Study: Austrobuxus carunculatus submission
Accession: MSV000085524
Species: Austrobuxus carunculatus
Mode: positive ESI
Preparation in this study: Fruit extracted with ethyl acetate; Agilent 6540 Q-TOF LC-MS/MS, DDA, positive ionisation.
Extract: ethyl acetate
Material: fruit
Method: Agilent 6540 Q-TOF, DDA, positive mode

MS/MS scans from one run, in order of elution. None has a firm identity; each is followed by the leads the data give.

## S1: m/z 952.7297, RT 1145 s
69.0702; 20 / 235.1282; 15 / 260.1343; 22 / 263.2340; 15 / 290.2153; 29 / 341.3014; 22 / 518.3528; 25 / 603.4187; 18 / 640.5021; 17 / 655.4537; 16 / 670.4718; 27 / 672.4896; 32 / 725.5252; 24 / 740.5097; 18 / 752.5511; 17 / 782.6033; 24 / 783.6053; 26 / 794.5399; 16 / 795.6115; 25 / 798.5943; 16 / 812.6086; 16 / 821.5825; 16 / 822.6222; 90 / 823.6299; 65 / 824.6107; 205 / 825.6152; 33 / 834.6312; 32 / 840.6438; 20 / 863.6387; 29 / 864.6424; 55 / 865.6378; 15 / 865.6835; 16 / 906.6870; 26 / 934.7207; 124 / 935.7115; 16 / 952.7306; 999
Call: Losses from the precursor: C2H6O to 906.6870. Low-mass fragments fit 69.0702 C5H9+. Formula: undetermined. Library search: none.

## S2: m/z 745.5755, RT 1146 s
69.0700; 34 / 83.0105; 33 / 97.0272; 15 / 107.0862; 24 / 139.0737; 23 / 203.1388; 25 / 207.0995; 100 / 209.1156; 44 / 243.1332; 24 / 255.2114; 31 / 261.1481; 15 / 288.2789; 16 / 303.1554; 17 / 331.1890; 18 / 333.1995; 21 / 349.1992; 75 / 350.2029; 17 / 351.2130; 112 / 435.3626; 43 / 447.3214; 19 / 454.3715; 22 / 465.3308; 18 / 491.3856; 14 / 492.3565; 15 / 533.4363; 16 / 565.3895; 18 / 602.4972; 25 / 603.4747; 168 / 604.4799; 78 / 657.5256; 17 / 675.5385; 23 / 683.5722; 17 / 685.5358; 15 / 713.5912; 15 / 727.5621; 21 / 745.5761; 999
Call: Losses from the precursor: H2O to 727.5621. Low-mass fragments fit 69.0700 C5H9+. Formula: undetermined. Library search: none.

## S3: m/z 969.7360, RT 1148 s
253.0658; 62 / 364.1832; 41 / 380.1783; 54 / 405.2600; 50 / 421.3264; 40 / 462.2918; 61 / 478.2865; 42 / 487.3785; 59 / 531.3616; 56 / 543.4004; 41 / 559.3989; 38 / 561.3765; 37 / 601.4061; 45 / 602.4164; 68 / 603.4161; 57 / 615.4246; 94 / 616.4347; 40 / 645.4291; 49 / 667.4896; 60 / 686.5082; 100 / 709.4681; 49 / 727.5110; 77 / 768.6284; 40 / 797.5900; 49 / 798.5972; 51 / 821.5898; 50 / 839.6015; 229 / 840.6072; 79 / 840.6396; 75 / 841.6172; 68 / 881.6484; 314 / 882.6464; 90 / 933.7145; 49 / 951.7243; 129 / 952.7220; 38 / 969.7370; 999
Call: Losses from the precursor: H2O to 951.7243, 2 H2O to 933.7145. Formula: undetermined. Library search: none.

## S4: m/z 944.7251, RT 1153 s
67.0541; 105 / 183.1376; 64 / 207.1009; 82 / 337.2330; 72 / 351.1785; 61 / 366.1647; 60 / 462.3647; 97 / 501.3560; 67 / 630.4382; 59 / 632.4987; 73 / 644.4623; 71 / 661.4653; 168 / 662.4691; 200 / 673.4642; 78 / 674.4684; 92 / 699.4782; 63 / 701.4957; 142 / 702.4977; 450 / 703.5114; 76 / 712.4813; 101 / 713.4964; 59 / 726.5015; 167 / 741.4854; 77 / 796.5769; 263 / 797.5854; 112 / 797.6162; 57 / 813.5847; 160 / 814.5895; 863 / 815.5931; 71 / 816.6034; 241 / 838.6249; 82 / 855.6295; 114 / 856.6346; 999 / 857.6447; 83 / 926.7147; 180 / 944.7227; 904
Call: Losses from the precursor: H2O to 926.7147. Low-mass fragments fit 67.0541 C5H7+. Formula: undetermined. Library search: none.

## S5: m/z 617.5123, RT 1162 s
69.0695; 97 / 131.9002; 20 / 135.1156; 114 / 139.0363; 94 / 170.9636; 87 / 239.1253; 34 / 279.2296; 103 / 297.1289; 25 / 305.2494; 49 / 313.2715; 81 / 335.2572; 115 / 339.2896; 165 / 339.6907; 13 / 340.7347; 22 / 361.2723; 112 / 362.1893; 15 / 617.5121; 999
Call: Tentative composition C37H70NaO5+.
Assigned peaks: 69.0695 = C5H9+ | 139.0363 = C5H8NaO3+ | 239.1253 = C11H20NaO4+ | 279.2296 = C16H32NaO2+ | 335.2572 = C21H35O3+ | 339.2896 = C21H39O3+ | 617.5121 = precursor

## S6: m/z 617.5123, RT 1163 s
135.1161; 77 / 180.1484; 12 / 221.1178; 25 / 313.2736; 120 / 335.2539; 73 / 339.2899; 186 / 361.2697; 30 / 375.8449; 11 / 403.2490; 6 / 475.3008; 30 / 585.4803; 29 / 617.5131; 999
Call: Tentative composition C37H70NaO5+.
Assigned peaks: 135.1161 = C10H15+ | 221.1178 = C13H17O3+ | 313.2736 = C19H37O3+ | 339.2899 = C21H39O3+ | 361.2697 = C21H38NaO3+ | 617.5131 = precursor

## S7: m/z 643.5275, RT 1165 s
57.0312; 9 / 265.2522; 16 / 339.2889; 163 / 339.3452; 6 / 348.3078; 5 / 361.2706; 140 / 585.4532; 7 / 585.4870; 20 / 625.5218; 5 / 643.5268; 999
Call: Tentative composition C39H72NaO5+.
Assigned peaks: 265.2522 = C18H33O+ | 339.2889 = C21H39O3+ | 361.2706 = C21H38NaO3+ | 643.5268 = precursor

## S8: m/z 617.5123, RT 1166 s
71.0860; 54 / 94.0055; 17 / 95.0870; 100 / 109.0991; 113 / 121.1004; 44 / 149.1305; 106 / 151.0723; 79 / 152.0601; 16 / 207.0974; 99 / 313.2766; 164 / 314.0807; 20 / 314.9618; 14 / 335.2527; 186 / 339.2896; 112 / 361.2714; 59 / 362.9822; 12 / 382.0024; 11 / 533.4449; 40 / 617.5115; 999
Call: Tentative composition C37H70NaO5+.

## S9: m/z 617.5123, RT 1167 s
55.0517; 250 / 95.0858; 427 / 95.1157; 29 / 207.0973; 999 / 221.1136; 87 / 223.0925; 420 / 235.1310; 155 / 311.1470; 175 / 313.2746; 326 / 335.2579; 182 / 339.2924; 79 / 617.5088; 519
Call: Tentative composition C37H70NaO5+.

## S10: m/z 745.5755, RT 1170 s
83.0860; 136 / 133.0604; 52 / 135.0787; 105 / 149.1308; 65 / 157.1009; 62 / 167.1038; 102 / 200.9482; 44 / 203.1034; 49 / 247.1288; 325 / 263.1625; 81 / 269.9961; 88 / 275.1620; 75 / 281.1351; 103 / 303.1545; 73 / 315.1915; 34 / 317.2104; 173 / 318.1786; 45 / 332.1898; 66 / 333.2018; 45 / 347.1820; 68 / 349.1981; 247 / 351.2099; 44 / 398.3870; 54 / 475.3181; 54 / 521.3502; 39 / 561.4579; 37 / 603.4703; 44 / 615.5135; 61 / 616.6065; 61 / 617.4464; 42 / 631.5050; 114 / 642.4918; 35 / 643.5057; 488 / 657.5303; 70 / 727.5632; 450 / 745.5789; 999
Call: Losses from the precursor: H2O to 727.5632. Low-mass fragments fit 157.1009 C12H13+, 83.0860 C6H11+. Formula: undetermined. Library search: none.

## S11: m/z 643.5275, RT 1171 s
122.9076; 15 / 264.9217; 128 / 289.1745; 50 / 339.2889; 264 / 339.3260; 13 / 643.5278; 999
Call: Tentative composition C39H72NaO5+.
Assigned peaks: 339.2889 = C21H39O3+ | 339.3260 = C22H43O2+ | 643.5278 = precursor

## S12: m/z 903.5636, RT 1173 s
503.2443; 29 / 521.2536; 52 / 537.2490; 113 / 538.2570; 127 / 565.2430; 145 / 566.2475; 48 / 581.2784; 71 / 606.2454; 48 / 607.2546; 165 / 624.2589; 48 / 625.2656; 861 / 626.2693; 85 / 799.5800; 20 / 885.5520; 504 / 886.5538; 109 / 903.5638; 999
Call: [M+H]+ of C55H74N4O7; a weak lead is C=Cc1c(C)c2cc3nc(c4c5nc(cc6[nH]c(cc1[nH]2)c(C)c6CC)C(C)=C5C(=O)OC4(O)C(=O)OC)C(CCC(=O)OCC=C(C)CCCC(C)CCCC(C)CCCC(C)C)C3C or something close to it.
Assigned peaks: 537.2490 = C32H33N4O4+ | 538.2570 = C34H36NO5+ | 565.2430 = C33H33N4O5+ | 607.2546 = C35H35N4O6+ | 625.2656 = C35H37N4O7+ | 885.5520 = C55H73N4O6+ loss of H2O | 903.5638 = precursor
Structure candidates for C55H74N4O7 [M+H]+, most likely first: C=Cc1c(C)c2cc3nc(c4c5nc(cc6[nH]c(cc1[nH]2)c(C)c6CC)C(C)=C5C(=O)OC4(O)C(=O)OC)C(CCC(=O)OCC=C(C)CCCC(C)CCCC(C)CCCC(C)C)C3C 0.60 | other 0.40

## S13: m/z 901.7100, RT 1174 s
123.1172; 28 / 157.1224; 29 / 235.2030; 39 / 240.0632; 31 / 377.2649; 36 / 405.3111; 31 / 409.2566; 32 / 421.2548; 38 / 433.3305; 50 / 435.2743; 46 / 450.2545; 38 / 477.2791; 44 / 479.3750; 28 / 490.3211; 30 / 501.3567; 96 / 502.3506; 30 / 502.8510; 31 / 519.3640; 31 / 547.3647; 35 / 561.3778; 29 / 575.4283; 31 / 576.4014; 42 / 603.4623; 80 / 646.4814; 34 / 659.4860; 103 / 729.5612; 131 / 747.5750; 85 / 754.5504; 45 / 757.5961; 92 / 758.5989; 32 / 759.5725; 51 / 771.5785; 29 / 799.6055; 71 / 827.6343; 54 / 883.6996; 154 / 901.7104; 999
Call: Losses from the precursor: H2O to 883.6996. Low-mass fragments fit 157.1224 C9H17O2+, 123.1172 C9H15+. Formula: undetermined. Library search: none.

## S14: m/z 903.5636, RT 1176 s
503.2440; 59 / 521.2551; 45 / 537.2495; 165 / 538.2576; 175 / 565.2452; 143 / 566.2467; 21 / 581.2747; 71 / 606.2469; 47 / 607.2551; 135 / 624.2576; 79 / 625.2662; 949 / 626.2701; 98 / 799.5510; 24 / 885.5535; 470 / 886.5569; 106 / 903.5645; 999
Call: Tentative composition C55H75N4O7+. Likely class: Tetrapyrroles and derivatives. This scan alone may not settle the call.
Assigned peaks: 521.2551 = C32H33N4O3+ | 537.2495 = C32H33N4O4+ | 538.2576 = C34H36NO5+ | 581.2747 = C34H37N4O5+ | 606.2469 = C37H36NO7+ | 607.2551 = C35H35N4O6+ | 625.2662 = C35H37N4O7+ | 885.5535 = C55H73N4O6+ loss of H2O | 903.5645 = precursor
Structure candidates for C55H74N4O7 [M+H]+, most likely first: C=Cc1c(C)c2cc3nc(c4c5nc(cc6[nH]c(cc1[nH]2)c(C)c6CC)C(C)=C5C(=O)OC4(O)C(=O)OC)C(CCC(=O)OCC=C(C)CCCC(C)CCCC(C)CCCC(C)C)C3C 0.13 | C=Cc1c(C)c2cc3nc(c4c5nc(cc6[nH]c(cc1[nH]2)c(C)c6CC)C(C)=C5C1(O)OOC41C(=O)OC)C(CCC(=O)OCC=C(C)CCCC(C)CCCC(C)CCCC(C)C)C3C 0.04 | other 0.83

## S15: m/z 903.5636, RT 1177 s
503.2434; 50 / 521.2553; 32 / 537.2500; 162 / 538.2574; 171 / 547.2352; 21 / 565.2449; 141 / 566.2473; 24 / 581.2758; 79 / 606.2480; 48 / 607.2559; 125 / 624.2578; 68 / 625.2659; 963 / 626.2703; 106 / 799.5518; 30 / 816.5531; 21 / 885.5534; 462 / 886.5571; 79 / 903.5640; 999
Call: Tentative composition C55H75N4O7+. This scan alone may not settle the call.
Assigned peaks: 537.2500 = C32H33N4O4+ | 538.2574 = C34H36NO5+ | 565.2449 = C33H33N4O5+ | 581.2758 = C34H37N4O5+ | 606.2480 = C37H36NO7+ | 625.2659 = C35H37N4O7+ | 885.5534 = C55H73N4O6+ loss of H2O | 903.5640 = precursor
Structure candidates for C55H74N4O7 [M+H]+, most likely first: C=Cc1c(C)c2cc3nc(c4c5nc(cc6[nH]c(cc1[nH]2)c(C)c6CC)C(C)=C5C(=O)OC4(O)C(=O)OC)C(CCC(=O)OCC=C(C)CCCC(C)CCCC(C)CCCC(C)C)C3C 0.13 | C=Cc1c(C)c2cc3nc(c4c5nc(cc6[nH]c(cc1[nH]2)c(C)c6CC)C(C)=C5C1(O)OOC41C(=O)OC)C(CCC(=O)OCC=C(C)CCCC(C)CCCC(C)CCCC(C)C)C3C 0.04 | other 0.83

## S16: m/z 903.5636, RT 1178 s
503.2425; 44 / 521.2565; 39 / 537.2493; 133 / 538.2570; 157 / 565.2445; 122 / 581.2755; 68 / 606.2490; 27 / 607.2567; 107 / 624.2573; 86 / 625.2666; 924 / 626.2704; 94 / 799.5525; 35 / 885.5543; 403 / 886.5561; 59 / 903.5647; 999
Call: Tentative composition C55H75N4O7+. This scan alone may not settle the call.
Assigned peaks: 537.2493 = C32H33N4O4+ | 538.2570 = C34H36NO5+ | 565.2445 = C33H33N4O5+ | 581.2755 = C34H37N4O5+ | 625.2666 = C35H37N4O7+ | 885.5543 = C55H73N4O6+ loss of H2O | 903.5647 = precursor
Structure candidates for C55H74N4O7 [M+H]+, most likely first: C=Cc1c(C)c2cc3nc(c4c5nc(cc6[nH]c(cc1[nH]2)c(C)c6CC)C(C)=C5C(=O)OC4(O)C(=O)OC)C(CCC(=O)OCC=C(C)CCCC(C)CCCC(C)CCCC(C)C)C3C 0.13 | C=Cc1c(C)c2cc3nc(c4c5nc(cc6[nH]c(cc1[nH]2)c(C)c6CC)C(C)=C5C1(O)OOC41C(=O)OC)C(CCC(=O)OCC=C(C)CCCC(C)CCCC(C)CCCC(C)C)C3C 0.04 | other 0.83
